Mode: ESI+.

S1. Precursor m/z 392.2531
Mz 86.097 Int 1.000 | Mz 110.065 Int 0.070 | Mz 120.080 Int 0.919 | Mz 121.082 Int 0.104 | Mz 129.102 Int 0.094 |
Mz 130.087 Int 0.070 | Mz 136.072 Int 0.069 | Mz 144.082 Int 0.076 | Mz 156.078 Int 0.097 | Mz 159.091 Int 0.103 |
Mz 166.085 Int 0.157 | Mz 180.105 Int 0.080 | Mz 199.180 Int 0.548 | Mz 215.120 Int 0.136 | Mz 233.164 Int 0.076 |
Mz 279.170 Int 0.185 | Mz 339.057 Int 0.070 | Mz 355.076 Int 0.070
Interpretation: Tentatively Leu-Ile-Phe, CCC(C)C(NC(=O)C(N)CC(C)C)C(=O)NC(Cc1ccccc1)C(=O)O or a related isomer (C21H33N3O4, [M+H]+). Elutes at 4.5 min.
Chance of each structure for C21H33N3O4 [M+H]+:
Leu-Leu-Phe, CC(C)CC(N)C(=O)NC(CC(C)C)C(=O)NC(Cc1ccccc1)C(=O)O (0.23)
Ile-Leu-Phe, CCC(C)C(N)C(=O)NC(CC(C)C)C(=O)NC(Cc1ccccc1)C(=O)O (0.04)
Leu-Ile-Phe, CCC(C)C(NC(=O)C(N)CC(C)C)C(=O)NC(Cc1ccccc1)C(=O)O (0.03)
other (0.70)

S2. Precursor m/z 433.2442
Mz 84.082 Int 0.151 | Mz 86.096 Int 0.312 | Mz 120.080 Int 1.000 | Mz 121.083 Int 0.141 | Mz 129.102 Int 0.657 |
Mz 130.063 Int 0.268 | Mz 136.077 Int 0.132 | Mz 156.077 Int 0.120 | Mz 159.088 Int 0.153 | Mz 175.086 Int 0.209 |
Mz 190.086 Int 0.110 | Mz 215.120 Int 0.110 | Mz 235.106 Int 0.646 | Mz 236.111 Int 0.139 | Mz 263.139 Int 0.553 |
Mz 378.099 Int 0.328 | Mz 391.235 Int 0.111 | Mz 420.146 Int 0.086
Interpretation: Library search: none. No confident formula. Precursor loses C2H2O to 391.235. Small ions: 129.102 C6H13N2O+, 120.080 C8H10N+, 86.096 C5H12N+. Commonly read as 120.080 (phenylalanine immonium), 86.096 (leucine or isoleucine immonium), though other structures fit. Elutes at 4.6 min.

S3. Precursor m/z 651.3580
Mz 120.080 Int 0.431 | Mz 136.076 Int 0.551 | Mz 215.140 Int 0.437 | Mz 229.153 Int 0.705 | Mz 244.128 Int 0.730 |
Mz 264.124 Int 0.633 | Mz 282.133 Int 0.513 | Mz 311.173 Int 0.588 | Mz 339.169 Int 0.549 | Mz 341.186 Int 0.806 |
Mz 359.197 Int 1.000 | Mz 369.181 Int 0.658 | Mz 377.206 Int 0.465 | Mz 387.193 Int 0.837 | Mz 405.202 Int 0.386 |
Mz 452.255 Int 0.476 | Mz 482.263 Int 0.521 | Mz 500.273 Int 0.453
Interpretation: C32H51N4O10+; most likely C32H50N4O10 as [M+H]+. No structure assigned. Elutes at 4.6 min.
Chance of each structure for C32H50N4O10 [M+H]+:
CC(C)CC(NC(=O)C(Cc1ccccc1)NCC(=O)C(O)C(O)C(O)CO)C(=O)NC(CC(C)C)C(=O)N1CCCC1C(=O)O (in silico) (0.18)
other (0.82)

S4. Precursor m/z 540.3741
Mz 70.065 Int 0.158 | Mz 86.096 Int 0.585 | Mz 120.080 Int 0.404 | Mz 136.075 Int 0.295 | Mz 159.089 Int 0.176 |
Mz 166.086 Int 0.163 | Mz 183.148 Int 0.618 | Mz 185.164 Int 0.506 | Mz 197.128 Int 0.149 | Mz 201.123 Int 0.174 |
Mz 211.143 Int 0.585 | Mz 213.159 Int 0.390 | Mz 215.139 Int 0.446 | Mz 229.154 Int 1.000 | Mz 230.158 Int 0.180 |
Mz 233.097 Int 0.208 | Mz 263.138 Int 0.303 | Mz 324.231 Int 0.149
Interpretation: C27H50N5O6+; most likely C27H49N5O6 as [M+H]+. No structure assigned. Elutes at 4.6 min.

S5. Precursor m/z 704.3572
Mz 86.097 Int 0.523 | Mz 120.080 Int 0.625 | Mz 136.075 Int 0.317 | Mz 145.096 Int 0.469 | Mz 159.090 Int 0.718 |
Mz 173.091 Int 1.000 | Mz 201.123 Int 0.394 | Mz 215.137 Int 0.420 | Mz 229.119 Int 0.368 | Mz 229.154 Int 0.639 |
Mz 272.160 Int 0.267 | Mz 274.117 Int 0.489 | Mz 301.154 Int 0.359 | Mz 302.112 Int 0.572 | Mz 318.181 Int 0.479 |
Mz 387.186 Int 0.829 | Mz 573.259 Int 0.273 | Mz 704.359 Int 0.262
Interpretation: Best ion formula, uncertain: C33H50N7O10+. A better scan would help confirm this. Elutes at 4.6 min.

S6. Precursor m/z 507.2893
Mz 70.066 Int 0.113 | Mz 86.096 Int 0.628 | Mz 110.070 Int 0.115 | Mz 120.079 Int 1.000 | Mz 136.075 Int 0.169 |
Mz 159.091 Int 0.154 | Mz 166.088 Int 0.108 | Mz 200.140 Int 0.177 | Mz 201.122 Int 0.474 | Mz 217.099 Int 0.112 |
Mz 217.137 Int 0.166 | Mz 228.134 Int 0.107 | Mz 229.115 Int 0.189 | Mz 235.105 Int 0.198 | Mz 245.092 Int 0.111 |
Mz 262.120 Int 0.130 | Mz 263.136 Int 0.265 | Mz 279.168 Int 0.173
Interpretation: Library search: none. No confident formula. Small ions: 159.091 C10H11N2+, 86.096 C5H12N+. Commonly read as 159.091 (tryptophan immonium), 86.096 (leucine or isoleucine immonium), though other structures fit. Elutes at 4.6 min.

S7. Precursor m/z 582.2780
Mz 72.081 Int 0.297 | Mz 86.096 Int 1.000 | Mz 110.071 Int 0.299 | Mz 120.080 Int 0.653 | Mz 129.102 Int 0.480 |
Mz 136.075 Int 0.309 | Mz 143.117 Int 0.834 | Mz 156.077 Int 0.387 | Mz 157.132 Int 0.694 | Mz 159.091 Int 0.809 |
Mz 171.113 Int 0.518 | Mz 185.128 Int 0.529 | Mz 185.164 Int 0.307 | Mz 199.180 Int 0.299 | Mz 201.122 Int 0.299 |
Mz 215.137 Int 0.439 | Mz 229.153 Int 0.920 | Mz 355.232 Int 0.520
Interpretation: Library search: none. No confident formula. Small ions: 159.091 C10H11N2+, 120.080 C8H10N+, 86.096 C5H12N+. Commonly read as 159.091 (tryptophan immonium), 120.080 (phenylalanine immonium), 86.096 (leucine or isoleucine immonium), though other structures fit. Elutes at 4.7 min.

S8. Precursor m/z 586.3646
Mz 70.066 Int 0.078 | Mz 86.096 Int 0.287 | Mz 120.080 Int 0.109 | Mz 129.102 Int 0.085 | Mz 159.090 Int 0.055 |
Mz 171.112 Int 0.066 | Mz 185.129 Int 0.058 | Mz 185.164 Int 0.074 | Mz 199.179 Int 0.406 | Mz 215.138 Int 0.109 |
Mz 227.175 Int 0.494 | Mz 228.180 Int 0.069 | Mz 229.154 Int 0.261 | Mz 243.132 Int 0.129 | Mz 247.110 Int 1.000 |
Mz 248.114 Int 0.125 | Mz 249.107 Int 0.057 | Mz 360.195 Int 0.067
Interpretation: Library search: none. No confident formula. Small ions: 120.080 C8H10N+, 86.096 C5H12N+, 70.066 C4H8N+. Commonly read as 86.096 (leucine or isoleucine immonium), though other structures fit. Elutes at 4.7 min.

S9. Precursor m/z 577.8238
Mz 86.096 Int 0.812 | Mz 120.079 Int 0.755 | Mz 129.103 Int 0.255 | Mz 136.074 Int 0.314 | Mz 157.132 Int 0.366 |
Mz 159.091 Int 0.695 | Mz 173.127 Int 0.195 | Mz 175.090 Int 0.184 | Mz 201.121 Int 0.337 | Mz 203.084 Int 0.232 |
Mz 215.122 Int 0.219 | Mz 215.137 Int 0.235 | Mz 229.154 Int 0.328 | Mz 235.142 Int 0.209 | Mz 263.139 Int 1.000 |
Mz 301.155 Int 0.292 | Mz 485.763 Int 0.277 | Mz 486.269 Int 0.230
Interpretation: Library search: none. No confident formula. Small ions: 159.091 C10H11N2+, 120.079 C8H10N+, 86.096 C5H12N+. Commonly read as 159.091 (tryptophan immonium), 120.079 (phenylalanine immonium), 86.096 (leucine or isoleucine immonium), though other structures fit. Elutes at 4.7 min.

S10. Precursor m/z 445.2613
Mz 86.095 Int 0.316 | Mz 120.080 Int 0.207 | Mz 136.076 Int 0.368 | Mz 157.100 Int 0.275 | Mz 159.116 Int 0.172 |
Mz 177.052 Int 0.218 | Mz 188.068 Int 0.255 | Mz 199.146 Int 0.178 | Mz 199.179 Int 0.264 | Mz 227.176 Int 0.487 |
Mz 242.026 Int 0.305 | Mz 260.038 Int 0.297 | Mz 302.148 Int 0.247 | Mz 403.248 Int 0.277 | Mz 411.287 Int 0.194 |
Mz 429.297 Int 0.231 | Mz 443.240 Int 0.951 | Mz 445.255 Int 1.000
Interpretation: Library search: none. No confident formula. Small ions: 157.100 C12H13+, 136.076 C8H10NO+, 86.095 C5H12N+. Commonly read as 136.076 (tyrosine immonium), 86.095 (leucine or isoleucine immonium), though other structures fit. Elutes at 5.1 min.

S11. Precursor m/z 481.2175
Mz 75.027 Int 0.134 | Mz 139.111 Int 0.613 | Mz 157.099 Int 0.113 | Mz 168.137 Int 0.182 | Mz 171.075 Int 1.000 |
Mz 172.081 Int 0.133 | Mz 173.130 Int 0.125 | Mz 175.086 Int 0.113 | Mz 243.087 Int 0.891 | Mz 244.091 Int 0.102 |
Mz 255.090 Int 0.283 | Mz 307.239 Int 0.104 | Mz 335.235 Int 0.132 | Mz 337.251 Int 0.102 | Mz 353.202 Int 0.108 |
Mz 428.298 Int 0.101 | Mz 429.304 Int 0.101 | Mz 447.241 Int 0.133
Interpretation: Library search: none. No confident formula. Small ions: 171.075 C7H11N2O3+. Elutes at 5.7 min.

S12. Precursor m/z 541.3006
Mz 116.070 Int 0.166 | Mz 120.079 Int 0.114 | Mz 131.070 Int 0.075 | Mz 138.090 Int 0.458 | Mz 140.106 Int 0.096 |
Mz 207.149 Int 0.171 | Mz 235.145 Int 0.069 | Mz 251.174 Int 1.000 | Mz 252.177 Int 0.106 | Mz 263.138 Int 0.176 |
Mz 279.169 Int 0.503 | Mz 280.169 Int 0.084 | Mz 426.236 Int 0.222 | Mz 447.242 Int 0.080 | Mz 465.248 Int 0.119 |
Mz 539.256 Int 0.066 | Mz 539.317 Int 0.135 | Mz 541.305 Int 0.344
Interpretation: Best ion formula, uncertain: C29H41N4O6+. A better scan would help confirm this. Elutes at 5.7 min.

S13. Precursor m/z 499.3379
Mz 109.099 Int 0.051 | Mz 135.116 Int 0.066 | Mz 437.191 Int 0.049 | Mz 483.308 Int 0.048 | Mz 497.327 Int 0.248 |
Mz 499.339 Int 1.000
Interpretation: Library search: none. Candidate ion formulas, none certain: C31H47O5+ 0.12. Small ions: 135.116 C10H15+. Elutes at 6.4 min.

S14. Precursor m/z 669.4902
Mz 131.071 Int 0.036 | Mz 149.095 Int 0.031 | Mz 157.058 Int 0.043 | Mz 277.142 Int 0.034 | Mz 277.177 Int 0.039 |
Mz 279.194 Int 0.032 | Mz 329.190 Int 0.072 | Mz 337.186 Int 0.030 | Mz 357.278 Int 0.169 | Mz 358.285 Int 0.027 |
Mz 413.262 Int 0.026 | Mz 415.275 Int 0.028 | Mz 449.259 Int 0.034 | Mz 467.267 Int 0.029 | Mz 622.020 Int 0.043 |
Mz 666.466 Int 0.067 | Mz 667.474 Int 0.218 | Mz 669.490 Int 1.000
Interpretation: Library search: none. Candidate ion formulas, none certain: C35H71N2NaO6P+ 0.09. Elutes at 6.7 min.

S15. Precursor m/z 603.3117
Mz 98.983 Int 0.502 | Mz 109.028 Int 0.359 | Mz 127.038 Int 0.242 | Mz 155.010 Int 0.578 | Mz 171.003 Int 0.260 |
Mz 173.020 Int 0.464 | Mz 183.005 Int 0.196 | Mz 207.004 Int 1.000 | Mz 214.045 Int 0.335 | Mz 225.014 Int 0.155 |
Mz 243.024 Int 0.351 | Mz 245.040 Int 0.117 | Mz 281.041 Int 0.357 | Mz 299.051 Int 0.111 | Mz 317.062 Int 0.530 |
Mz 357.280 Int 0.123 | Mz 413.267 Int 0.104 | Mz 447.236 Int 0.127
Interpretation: Best ion formula, uncertain: C26H52O13P+. Elutes at 6.8 min.

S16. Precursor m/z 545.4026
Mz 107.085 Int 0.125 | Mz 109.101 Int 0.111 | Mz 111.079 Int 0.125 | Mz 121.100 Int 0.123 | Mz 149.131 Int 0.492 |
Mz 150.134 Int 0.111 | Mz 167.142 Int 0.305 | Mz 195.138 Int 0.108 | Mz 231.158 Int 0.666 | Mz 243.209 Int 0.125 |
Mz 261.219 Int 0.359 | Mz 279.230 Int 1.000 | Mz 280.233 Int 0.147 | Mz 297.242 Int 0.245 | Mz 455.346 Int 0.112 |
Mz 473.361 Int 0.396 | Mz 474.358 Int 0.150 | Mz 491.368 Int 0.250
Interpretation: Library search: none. No confident formula. Small ions: 149.131 C11H17+, 121.100 C9H13+, 107.085 C8H11+. Elutes at 7.3 min.

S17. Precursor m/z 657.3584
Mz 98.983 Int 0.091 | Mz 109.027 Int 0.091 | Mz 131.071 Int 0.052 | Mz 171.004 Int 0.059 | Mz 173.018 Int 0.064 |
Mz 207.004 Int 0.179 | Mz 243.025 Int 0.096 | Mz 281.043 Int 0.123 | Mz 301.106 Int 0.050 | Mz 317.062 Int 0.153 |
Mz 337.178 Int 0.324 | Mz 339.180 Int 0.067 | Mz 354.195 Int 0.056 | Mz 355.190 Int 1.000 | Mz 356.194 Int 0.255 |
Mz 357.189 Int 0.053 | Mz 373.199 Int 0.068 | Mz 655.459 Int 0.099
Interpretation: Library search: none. Candidate ion formulas, none certain: C35H54NaO10+ 0.12. Elutes at 7.7 min.

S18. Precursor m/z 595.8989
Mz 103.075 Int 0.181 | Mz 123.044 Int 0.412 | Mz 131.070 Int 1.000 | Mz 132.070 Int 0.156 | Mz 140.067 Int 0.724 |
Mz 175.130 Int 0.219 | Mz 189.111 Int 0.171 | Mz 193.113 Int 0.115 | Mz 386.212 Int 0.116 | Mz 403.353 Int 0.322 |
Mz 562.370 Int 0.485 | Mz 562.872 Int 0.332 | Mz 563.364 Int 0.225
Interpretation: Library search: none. No confident formula. Small ions: 123.044 C7H7O2+, 103.075 C5H11O2+. Elutes at 7.9 min.

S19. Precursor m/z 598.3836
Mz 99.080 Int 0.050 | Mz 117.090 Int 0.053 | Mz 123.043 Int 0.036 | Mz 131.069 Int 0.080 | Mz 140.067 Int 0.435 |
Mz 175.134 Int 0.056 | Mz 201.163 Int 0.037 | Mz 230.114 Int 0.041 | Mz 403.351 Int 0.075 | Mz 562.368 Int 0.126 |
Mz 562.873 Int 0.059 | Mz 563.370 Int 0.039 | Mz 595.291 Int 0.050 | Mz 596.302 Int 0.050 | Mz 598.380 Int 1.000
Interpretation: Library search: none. Candidate ion formulas, none certain: C30H58NNaO7P+ 0.32. Elutes at 8.0 min.

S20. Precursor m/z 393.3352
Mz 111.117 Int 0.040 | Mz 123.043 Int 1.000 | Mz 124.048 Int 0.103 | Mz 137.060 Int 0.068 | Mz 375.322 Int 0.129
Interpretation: C25H45O3+; most likely C25H44O3 as [M+H]+. No structure assigned. Elutes at 8.4 min.

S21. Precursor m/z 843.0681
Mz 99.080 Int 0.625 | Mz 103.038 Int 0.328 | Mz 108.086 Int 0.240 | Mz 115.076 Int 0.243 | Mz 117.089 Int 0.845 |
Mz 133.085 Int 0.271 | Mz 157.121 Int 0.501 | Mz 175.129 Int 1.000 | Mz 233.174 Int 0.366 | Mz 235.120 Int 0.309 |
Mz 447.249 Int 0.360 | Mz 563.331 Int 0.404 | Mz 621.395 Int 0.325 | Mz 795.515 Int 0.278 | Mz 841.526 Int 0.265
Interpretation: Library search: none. No confident formula. Small ions: 115.076 C6H11O2+, 103.038 C4H7O3+. Elutes at 9.3 min.

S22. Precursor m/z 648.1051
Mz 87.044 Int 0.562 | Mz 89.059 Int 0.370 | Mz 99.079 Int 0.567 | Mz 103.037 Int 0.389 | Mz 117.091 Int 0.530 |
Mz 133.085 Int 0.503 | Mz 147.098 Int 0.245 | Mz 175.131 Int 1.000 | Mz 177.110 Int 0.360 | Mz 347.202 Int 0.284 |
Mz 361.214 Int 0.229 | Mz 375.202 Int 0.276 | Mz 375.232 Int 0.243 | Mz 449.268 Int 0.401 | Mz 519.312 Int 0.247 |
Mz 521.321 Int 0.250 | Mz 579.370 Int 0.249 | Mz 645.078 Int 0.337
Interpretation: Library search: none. No confident formula. Small ions: 117.091 C6H13O2+, 89.059 C4H9O2+, 87.044 C4H7O2+. Commonly read as 89.059 (polyethylene glycol unit), though other structures fit. Elutes at 9.6 min.

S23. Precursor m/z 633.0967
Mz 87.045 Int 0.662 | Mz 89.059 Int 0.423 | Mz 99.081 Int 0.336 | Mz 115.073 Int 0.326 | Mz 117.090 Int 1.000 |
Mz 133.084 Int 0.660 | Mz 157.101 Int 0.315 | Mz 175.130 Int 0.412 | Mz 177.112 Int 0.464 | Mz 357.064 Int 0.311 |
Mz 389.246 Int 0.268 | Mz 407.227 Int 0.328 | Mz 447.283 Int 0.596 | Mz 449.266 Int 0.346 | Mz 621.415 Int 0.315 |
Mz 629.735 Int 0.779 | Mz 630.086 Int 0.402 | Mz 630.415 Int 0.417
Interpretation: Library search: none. No confident formula. Small ions: 157.101 C12H13+, 89.059 C4H9O2+, 87.045 C4H7O2+. Commonly read as 89.059 (polyethylene glycol unit), though other structures fit. Elutes at 9.7 min.

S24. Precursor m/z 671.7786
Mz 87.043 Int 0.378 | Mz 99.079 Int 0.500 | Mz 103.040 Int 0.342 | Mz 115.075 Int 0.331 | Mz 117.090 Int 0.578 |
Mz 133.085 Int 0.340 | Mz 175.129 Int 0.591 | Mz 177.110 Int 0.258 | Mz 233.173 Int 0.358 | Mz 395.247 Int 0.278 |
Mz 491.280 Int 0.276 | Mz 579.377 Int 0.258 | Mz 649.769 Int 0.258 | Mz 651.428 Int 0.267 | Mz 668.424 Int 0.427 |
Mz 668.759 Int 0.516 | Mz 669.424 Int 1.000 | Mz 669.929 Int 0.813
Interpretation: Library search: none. No confident formula. Small ions: 115.075 C6H11O2+, 103.040 C4H7O3+, 87.043 C4H7O2+. Elutes at 9.7 min.

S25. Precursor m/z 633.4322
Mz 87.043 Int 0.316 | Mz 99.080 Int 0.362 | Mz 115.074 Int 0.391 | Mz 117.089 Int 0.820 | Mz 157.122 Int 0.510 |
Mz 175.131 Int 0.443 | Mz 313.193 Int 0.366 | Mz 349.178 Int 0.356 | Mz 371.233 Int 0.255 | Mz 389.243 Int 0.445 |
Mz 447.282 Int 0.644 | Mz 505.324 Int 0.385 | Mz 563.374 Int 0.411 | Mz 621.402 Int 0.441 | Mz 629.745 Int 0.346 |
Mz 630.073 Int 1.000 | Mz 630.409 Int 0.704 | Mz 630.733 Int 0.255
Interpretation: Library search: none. No confident formula. Small ions: 157.122 C9H17O2+, 87.043 C4H7O2+. Elutes at 9.7 min.

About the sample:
Source: Rattus norvegicus
Instrument: impact
Preparation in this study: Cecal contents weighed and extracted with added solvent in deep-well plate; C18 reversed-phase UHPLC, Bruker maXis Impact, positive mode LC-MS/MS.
Sample: material: cecal content; method: C18 reversed-phase UHPLC, positive mode, Bruker maXis Impact
